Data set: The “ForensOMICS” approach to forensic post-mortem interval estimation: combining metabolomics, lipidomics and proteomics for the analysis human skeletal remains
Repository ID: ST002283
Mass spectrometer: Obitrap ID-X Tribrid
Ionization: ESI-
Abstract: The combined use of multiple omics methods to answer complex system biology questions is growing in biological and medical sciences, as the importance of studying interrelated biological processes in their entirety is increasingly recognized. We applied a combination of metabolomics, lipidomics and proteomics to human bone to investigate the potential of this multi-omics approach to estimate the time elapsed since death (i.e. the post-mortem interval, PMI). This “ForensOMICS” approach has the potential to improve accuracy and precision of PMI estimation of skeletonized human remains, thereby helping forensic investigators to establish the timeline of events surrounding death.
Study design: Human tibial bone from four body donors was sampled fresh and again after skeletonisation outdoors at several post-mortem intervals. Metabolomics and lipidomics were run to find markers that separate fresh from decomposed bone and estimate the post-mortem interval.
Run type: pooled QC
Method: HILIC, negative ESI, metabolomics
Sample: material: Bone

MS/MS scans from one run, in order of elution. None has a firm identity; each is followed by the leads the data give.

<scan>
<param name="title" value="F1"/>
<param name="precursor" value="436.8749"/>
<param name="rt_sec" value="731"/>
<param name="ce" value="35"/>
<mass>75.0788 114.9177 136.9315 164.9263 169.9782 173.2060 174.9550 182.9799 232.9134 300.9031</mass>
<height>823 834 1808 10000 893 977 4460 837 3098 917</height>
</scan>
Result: Reads as inorganic or metal-containing ion.

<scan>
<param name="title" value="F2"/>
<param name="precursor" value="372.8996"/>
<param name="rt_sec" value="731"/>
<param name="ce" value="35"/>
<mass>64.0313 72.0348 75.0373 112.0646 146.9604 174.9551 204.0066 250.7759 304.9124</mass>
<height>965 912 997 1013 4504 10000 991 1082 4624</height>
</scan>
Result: Reads as inorganic or metal-containing ion.

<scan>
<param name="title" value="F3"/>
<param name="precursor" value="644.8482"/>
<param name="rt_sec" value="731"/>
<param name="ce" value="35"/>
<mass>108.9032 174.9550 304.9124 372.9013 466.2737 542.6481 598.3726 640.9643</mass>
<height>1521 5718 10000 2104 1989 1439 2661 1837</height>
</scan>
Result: Reads as inorganic or metal-containing ion.

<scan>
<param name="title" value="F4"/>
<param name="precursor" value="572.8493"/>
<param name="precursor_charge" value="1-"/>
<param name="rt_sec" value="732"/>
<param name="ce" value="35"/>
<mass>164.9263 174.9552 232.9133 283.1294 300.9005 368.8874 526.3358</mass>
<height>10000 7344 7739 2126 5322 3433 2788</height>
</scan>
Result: Reads as inorganic or metal-containing ion.

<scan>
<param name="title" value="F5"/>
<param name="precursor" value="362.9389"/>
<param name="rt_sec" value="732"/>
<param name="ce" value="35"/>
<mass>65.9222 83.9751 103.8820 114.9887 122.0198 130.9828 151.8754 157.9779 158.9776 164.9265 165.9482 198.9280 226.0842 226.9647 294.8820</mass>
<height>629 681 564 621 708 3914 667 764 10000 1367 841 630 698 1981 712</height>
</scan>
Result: Reads as inorganic or metal-containing ion.

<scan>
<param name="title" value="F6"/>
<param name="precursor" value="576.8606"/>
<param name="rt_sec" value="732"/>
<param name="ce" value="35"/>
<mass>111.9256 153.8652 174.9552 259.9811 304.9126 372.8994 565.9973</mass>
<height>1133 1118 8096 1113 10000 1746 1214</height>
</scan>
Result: Reads as inorganic or metal-containing ion.

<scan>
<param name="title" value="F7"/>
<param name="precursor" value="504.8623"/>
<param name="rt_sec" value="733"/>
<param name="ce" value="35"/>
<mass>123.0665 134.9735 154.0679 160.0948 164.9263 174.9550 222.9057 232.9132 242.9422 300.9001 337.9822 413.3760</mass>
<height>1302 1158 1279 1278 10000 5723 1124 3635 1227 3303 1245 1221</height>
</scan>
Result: Reads as inorganic or metal-containing ion.

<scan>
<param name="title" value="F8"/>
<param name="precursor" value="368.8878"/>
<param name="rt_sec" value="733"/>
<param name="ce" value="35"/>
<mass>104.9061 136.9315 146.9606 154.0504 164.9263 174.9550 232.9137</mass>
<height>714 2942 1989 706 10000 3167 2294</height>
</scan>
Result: Reads as inorganic or metal-containing ion. The spectrum may be mixed.
